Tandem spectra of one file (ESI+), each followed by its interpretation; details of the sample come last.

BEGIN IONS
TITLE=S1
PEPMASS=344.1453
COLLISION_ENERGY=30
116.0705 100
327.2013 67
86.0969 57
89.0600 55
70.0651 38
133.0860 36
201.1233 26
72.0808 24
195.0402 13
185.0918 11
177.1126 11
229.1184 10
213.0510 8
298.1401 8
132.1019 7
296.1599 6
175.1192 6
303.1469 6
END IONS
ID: Best ion formula, uncertain: C14H22N3O7+. The call may need more than this one scan. (p = 0.72) The spectrum may be mixed. Observed at 6.2 min.
Peaks: m/z 298.1401 C13H20N3O5+ (CH2O2 lost); m/z 229.1184 C10H17N2O4+ (C4H5NO3 lost); m/z 213.0510 C8H9N2O5+ (C6H13NO2 lost); m/z 201.1233 C9H17N2O3+ (C5H5NO4 lost); m/z 195.0402 C8H7N2O4+ (C6H15NO3 lost); m/z 185.0918 C8H13N2O3+ (C6H9NO4 lost); m/z 177.1126 C8H17O4+ (C6H5N3O3 lost); m/z 133.0860 C6H13O3+; m/z 132.1019 C6H14NO2+; m/z 116.0705 C5H10NO2+; m/z 89.0600 C4H9O2+; m/z 86.0969 C5H12N+; m/z 72.0808 C4H10N+; m/z 70.0651 C4H8N+

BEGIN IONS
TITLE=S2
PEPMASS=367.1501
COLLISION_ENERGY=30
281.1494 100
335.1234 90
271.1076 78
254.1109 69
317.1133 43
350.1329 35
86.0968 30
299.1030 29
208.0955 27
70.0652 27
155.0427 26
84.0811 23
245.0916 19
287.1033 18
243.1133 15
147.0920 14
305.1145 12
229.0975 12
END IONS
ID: Best ion formula, uncertain: C17H23N2O7+. (p = 0.63). Observed at 6.2 min.
Peaks: m/z 335.1234 C16H19N2O6+ (CH4O lost); m/z 317.1133 C16H17N2O5+ (CH6O2 lost); m/z 305.1145 C15H17N2O5+ (C2H6O2 lost); m/z 299.1030 C16H15N2O4+ (CH8O3 lost); m/z 287.1033 C15H15N2O4+ (C2H8O3 lost); m/z 281.1494 C14H21N2O4+ (C3H2O3 lost); m/z 271.1076 C15H15N2O3+ (C2H8O4 lost); m/z 245.0916 C13H13N2O3+ (C4H10O4 lost); m/z 243.1133 C14H15N2O2+ (C3H8O5 lost); m/z 229.0975 C13H13N2O2+ (C4H10O5 lost); m/z 147.0920 C9H11N2+; m/z 86.0968 C5H12N+; m/z 84.0811 C5H10N+; m/z 70.0652 C4H8N+

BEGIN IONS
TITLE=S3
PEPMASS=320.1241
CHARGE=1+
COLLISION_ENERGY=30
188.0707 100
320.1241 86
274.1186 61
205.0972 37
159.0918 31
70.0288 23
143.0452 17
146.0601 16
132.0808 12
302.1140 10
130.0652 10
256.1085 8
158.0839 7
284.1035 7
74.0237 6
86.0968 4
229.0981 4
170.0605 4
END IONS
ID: [M+H]+ of C15H17N3O5; a weak lead is NC(CC(=O)NC(Cc1c[nH]c2ccccc12)C(=O)O)C(=O)O or something close to it. Class: Carboxylic acids and derivatives. (p = 0.52). Observed at 6.2 min.
Peaks: m/z 320.1241 C15H18N3O5+ (precursor); m/z 302.1140 C15H16N3O4+ (H2O lost); m/z 284.1035 C15H14N3O3+ (2 H2O lost); m/z 274.1186 C14H16N3O3+ (CH2O2 lost); m/z 256.1085 C14H14N3O2+ (CH2O2 + H2O lost); m/z 229.0981 C13H13N2O2+ (C2H5NO3 lost); m/z 205.0972 C11H13N2O2+ (C4H5NO3 lost); m/z 188.0707 C11H10NO2+ (C4H8N2O3 lost); m/z 159.0918 C10H11N2+ (C5H7NO5 lost); m/z 146.0601 C9H8NO+ (C6H10N2O4 lost); m/z 143.0452 C5H7N2O3+ (C10H11NO2 lost); m/z 132.0808 C9H10N+ (C6H8N2O5 lost); m/z 130.0652 C9H8N+ (C6H10N2O5 lost); m/z 86.0968 C5H12N+; m/z 74.0237 C2H4NO2+; m/z 70.0288 C3H4NO+
Structure candidates for C15H17N3O5 [M+H]+, most likely first: NC(CC(=O)NC(Cc1c[nH]c2ccccc12)C(=O)O)C(=O)O, p=0.40; aspartyltryptophan, NC(CC(=O)O)C(=O)NC(Cc1c[nH]c2ccccc12)C(=O)O, p=0.21; none of these, p=0.39

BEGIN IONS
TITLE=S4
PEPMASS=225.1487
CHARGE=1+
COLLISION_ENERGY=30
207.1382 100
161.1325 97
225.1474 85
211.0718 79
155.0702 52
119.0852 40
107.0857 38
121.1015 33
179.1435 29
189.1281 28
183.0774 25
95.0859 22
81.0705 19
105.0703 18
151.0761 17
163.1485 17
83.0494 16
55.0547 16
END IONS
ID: C13H21O3+; most likely C13H20O3 as [M+H]+. No structure assigned. (p = 0.85). Observed at 6.2 min.
Peaks: m/z 225.1474 C13H21O3+ (precursor); m/z 207.1382 C13H19O2+ (H2O lost); m/z 189.1281 C13H17O+ (2 H2O lost); m/z 179.1435 C12H19O+ (CH2O2 lost); m/z 163.1485 C12H19+ (CH2O3 lost); m/z 161.1325 C12H17+ (CH2O2 + H2O lost); m/z 155.0702 C8H11O3+ (C5H10 lost); m/z 151.0761 C9H11O2+ (C4H10O lost); m/z 121.1015 C9H13+ (C4H8O3 lost); m/z 119.0852 C9H11+ (C4H10O3 lost); m/z 107.0857 C8H11+ (C5H10O3 lost); m/z 105.0703 C8H9+ (C5H12O3 lost); m/z 95.0859 C7H11+ (C6H10O3 lost); m/z 83.0494 C5H7O+ (C8H14O2 lost); m/z 81.0705 C6H9+ (C7H12O3 lost); m/z 55.0547 C4H7+ (C9H14O3 lost)

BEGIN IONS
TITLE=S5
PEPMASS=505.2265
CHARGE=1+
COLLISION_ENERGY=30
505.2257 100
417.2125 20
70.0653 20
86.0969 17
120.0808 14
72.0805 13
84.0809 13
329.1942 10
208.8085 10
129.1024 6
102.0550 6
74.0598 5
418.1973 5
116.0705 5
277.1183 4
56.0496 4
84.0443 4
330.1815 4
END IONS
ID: C22H34N4NaO8+; most likely C22H34N4O8 as [M+Na]+. No structure assigned. Class: Carboxylic acids and derivatives. This ion alone may not settle the call. (p = 0.79). Observed at 6.2 min.
Peaks: m/z 505.2257 C22H34N4NaO8+ (precursor); m/z 418.1973 C21H28N3O6+ (CH6NNaO2 lost); m/z 330.1815 C18H24N3O3+ (C4H10NNaO5 lost); m/z 277.1183 C14H17N2O4+; m/z 129.1024 C6H13N2O+; m/z 120.0808 C8H10N+; m/z 116.0705 C5H10NO2+; m/z 102.0550 C4H8NO2+; m/z 86.0969 C5H12N+; m/z 84.0809 C5H10N+; m/z 84.0443 C4H6NO+; m/z 74.0598 C3H8NO+; m/z 72.0805 C4H10N+; m/z 70.0653 C4H8N+; m/z 56.0496 C3H6N+

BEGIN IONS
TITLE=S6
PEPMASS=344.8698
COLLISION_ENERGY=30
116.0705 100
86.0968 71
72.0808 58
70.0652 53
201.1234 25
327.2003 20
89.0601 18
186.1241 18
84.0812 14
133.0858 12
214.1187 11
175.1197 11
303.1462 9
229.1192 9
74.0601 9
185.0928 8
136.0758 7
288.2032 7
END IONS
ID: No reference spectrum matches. No formula scored well. By mass alone: 136.0758 C8H10NO+, 133.0858 C6H13O3+, 116.0705 C5H10NO2+, 89.0601 C4H9O2+, 86.0968 C5H12N+, 84.0812 C5H10N+, 74.0601 C3H8NO+, 72.0808 C4H10N+, 70.0652 C4H8N+. Possible markers: 89.0601 (polyethylene glycol unit), 86.0968 (leucine or isoleucine immonium), 70.0652 (proline immonium). The spectrum may be mixed. Observed at 6.2 min.

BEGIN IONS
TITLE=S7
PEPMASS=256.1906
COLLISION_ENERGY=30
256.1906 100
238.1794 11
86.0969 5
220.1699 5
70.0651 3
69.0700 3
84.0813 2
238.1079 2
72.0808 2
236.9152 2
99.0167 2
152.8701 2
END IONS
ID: C14H26NO3+; most likely C14H25NO3 as [M+H]+. No structure assigned. (p = 0.83). Observed at 6.2 min.
Peaks: m/z 256.1906 C14H26NO3+ (precursor); m/z 238.1794 C14H24NO2+ (H2O lost); m/z 220.1699 C14H22NO+ (2 H2O lost); m/z 86.0969 C5H12N+ (C9H14O3 lost); m/z 84.0813 C5H10N+ (C9H16O3 lost); m/z 72.0808 C4H10N+ (C10H16O3 lost); m/z 70.0651 C4H8N+ (C10H18O3 lost); m/z 69.0700 C5H9+ (C9H17NO3 lost)

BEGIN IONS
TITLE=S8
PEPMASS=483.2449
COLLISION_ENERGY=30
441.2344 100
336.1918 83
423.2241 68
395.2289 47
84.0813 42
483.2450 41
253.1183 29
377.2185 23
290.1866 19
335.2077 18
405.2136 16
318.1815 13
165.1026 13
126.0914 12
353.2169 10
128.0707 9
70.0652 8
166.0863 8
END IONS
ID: C22H35N4O8+; most likely C22H34N4O8 as [M+H]+. No structure assigned. Class: Carboxylic acids and derivatives. (p = 0.84). Observed at 6.2 min.
Peaks: m/z 483.2450 C22H35N4O8+ (precursor); m/z 441.2344 C20H33N4O7+ (C2H2O lost); m/z 423.2241 C20H31N4O6+ (C2H4O2 lost); m/z 405.2136 C20H29N4O5+ (C2H6O3 lost); m/z 395.2289 C19H31N4O5+ (C3H4O3 lost); m/z 336.1918 C17H26N3O4+ (C5H9NO4 lost); m/z 318.1815 C17H24N3O3+ (C5H11NO5 lost); m/z 290.1866 C16H24N3O2+ (C6H11NO6 lost); m/z 253.1183 C12H17N2O4+; m/z 166.0863 C9H12NO2+; m/z 165.1026 C9H13N2O+; m/z 128.0707 C6H10NO2+; m/z 126.0914 C7H12NO+; m/z 84.0813 C5H10N+; m/z 70.0652 C4H8N+

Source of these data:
Acquired on: Thermo Q Exactive Orbitrap
Preparation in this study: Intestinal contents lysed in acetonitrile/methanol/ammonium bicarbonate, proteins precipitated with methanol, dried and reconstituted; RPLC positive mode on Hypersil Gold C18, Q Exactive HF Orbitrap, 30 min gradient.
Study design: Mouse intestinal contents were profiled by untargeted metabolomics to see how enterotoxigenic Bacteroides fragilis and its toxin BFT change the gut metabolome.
Run type: pooled QC
This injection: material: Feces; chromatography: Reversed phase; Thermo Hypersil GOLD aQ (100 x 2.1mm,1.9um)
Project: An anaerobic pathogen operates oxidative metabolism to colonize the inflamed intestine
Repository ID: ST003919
